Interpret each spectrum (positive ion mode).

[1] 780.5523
184.0723 ... 100 = C5H15NO4P+ | 780.5527 ... 15 = C44H79NO8P+ precursor | 597.4987 ... 14 | 598.4873 ... 13 | 146.9798 ... 13 | 722.4827 ... 10 | 721.4772 ... 10 = C41H70O8P+ | 301.0633 ... 9 | 724.8609 ... 6 | 185.0743 ... 6 | 575.5068 ... 6 | 529.3095 ... 6 | 97.0991 ... 6 | 433.3028 ... 5 | 778.5042 ... 5 | 434.3185 ... 5 | 441.2393 ... 4 = C23H38O6P+ | 371.1591 ... 4 | 125.0019 ... 4 | 504.2374 ... 4 | 744.5356 ... 4 | 288.0103 ... 4 | 576.5057 ... 4 | 721.5480 ... 3 | 297.0815 ... 3 | 544.9214 ... 3 | 287.1616 ... 3 | 732.4183 ... 3
Assignment: Ion C44H79NO8P+, likely [M+H]+ of C44H78NO8P; structure open. Class: Glycerophospholipids. RT = 12.0 min

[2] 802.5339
146.9827 ... 100 | 549.4838 ... 91 | 619.4669 ... 43 | 551.5025 ... 36 | 717.4409 ... 30 = C39H67NaO8P+ | 802.5251 ... 29 = C44H78NNaO8P+ precursor | 747.4835 ... 27 | 299.2591 ... 21 = C18H35O3+ | 597.4806 ... 20 | 552.5062 ... 19 = C36H67NNaO+ | 620.4745 ... 19 | 123.1200 ... 19 | 550.4949 ... 18 | 745.4590 ... 17 | 601.5381 ... 17 | 623.4950 ... 16 | 184.0740 ... 15 | 599.4926 ... 13 | 621.4671 ... 13 | 465.2392 ... 12 | 553.4982 ... 12 | 130.9821 ... 11 | 109.1032 ... 10 | 242.8493 ... 10 | 502.3337 ... 10 | 325.2784 ... 10 | 393.2336 ... 10 | 370.7346 ... 9
Assignment: Tentatively the lipid PC O-36:6;O (C44H78NO8P, [M+Na]+). RT = 12.3 min

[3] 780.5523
184.0739 ... 100 | 146.9800 ... 23 | 721.4631 ... 17 | 575.5044 ... 8 = C37H67O4+ | 777.8934 ... 7 | 597.4816 ... 7 | 780.5491 ... 6 = C44H79NO8P+ precursor | 599.5038 ... 5 = C39H67O4+ | 215.1787 ... 4 = C16H23+ | 349.0417 ... 4 | 576.5199 ... 4 | 413.2646 ... 4 | 433.3097 ... 4 | 467.2405 ... 4 | 434.3184 ... 4 | 722.4747 ... 4 | 281.0660 ... 4 | 313.2038 ... 3 | 325.2209 ... 3 | 504.2491 ... 3 | 327.2127 ... 3 | 579.0209 ... 3 | 184.1121 ... 3 | 476.3850 ... 3 | 705.5165 ... 3 | 778.5362 ... 3 | 592.0013 ... 3 | 124.9986 ... 3
Assignment: Probably PC 36:5, C44H78NO8P, as [M+H]+. RT = 12.0 min

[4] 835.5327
575.5052 ... 100 = C37H67O4+ | 274.9697 ... 62 | 576.5018 ... 47 | 191.7721 ... 16 | 563.4954 ... 13 | 129.1077 ... 12 | 296.9564 ... 11 | 265.2355 ... 10 | 747.4524 ... 10 = C42H68O9P+ | 95.0744 ... 10 | 577.5032 ... 10 | 604.5419 ... 9 | 95.0877 ... 9 | 239.2304 ... 9 | 149.1308 ... 8 = C11H17+ | 271.9086 ... 8 | 221.2225 ... 8 | 385.1563 ... 8 | 603.5414 ... 8 = C36H76O4P+ | 501.7853 ... 8 | 746.4605 ... 8 | 599.5198 ... 7 | 651.6446 ... 7 | 601.5406 ... 7 = C36H73O6+ | 146.9825 ... 7 | 537.4948 ... 7 | 750.8794 ... 7 | 352.9709 ... 7
Assignment: Ion C43H80O13P+, likely [M+H]+ of C43H79O13P; structure open. Class: Glycerophospholipids. RT = 12.3 min

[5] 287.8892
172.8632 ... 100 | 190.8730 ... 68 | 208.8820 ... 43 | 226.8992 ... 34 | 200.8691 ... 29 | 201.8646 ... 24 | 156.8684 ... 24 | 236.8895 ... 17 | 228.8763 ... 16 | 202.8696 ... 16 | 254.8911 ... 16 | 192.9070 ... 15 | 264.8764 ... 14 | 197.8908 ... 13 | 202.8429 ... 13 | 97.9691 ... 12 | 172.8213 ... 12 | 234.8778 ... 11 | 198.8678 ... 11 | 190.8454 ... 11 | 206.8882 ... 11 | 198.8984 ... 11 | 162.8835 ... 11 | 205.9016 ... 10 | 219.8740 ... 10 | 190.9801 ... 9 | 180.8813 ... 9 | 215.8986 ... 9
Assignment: Ion formula probably C4H5Cl2KNO5S+. RT = 12.5 min

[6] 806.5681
747.4899 ... 100 = C43H72O8P+ | 146.9835 ... 89 = C4H4O4P+ | 623.5040 ... 71 | 806.5681 ... 65 = C46H81NO8P+ precursor | 551.5013 ... 43 = C35H67O4+ | 207.9980 ... 41 | 717.4406 ... 40 | 718.4495 ... 30 | 601.5112 ... 30 | 552.4977 ... 26 = C34H66NO4+ | 624.5029 ... 25 | 274.9668 ... 23 | 746.4749 ... 23 | 619.4814 ... 22 = C38H68O4P+ | 749.5219 ... 22 | 620.4630 ... 21 = C33H67NO7P+ | 147.9861 ... 20 | 550.4871 ... 19 | 747.5433 ... 19 | 643.4789 ... 18 | 207.2075 ... 18 | 744.4651 ... 18 | 748.4922 ... 18 | 95.0896 ... 18 | 621.4808 ... 17 = C34H70O7P+ | 166.1288 ... 16 | 675.9467 ... 16 | 625.5269 ... 16
Assignment: Probably PC 38:6, C46H80NO8P, as [M+H]+. RT = 12.3 min

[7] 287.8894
172.8610 ... 100 = Cl2KO2S+ | 226.8953 ... 67 | 190.8712 ... 52 | 208.8856 ... 34 | 202.8701 ... 30 | 180.8868 ... 29 | 156.8657 ... 24 | 192.9113 ... 22 | 224.8969 ... 22 | 201.8675 ... 19 | 228.8790 ... 18 | 186.8734 ... 14 | 203.8895 ... 13 | 200.8701 ... 12 | 245.9076 ... 12 | 174.8971 ... 12 | 227.8980 ... 11 | 246.8626 ... 11 = C2H2Cl2KO5S+ | 199.8964 ... 10 | 231.8615 ... 10 = CHCl2KNO4S+ | 189.8783 ... 10 | 191.8756 ... 10 | 248.8745 ... 10 | 206.8889 ... 10 | 171.8693 ... 9 | 161.8672 ... 9 | 144.8726 ... 8 | 200.8207 ... 8
Assignment: Ion formula probably C4H5Cl2KNO5S+. RT = 12.5 min

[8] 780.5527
184.0729 ... 100 | 146.9809 ... 10 = C2H5NaO4P+ | 780.5491 ... 10 = C42H80NNaO8P+ precursor | 207.9973 ... 9 = C3H8NNaO6P+ | 185.0755 ... 7 | 597.4904 ... 5 = C39H65O4+ | 721.4817 ... 4 = C39H71NaO8P+ | 124.9972 ... 4 | 575.5010 ... 4 | 598.4873 ... 4 | 439.2298 ... 3 | 722.4840 ... 3 | 576.5033 ... 2
Assignment: Ion formula probably C42H80NNaO8P+. Class: Glycerophospholipids. RT = 12.1 min

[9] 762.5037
184.0746 ... 100 = C12H10NO+ | 164.0087 ... 47 = C2H8NNaO4P+ | 621.4913 ... 38 | 599.5062 ... 23 = C39H67O4+ | 719.4578 ... 22 = C39H69NaO8P+ | 762.4932 ... 19 | 705.5079 ... 19 | 622.4814 ... 14 | 575.4990 ... 12 | 720.4711 ... 10 | 120.9654 ... 10 | 185.0746 ... 9 | 600.5041 ... 9 | 579.3626 ... 7 | 453.2239 ... 6 | 95.0806 ... 5 | 623.4928 ... 5 | 601.5131 ... 4 | 191.9793 ... 4 | 599.7054 ... 4 | 109.1018 ... 4 | 719.3524 ... 4 | 602.5187 ... 4 | 165.0135 ... 4 | 561.4841 ... 4 | 185.9925 ... 4 | 721.4689 ... 3 | 107.0832 ... 3
Assignment: Ion formula probably C41H74NNaO8P+. Class: Glycerophospholipids. This scan alone may not settle the call. RT = 12.1 min

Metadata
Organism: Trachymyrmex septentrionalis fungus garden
MS platform: maXis
Extract: DCM:MeOH 2:1
Material: fungus garden
Method: C18 UHPLC, maXis Q-TOF ESI
Project: 20180213 NSF FGA metadata MassIVE
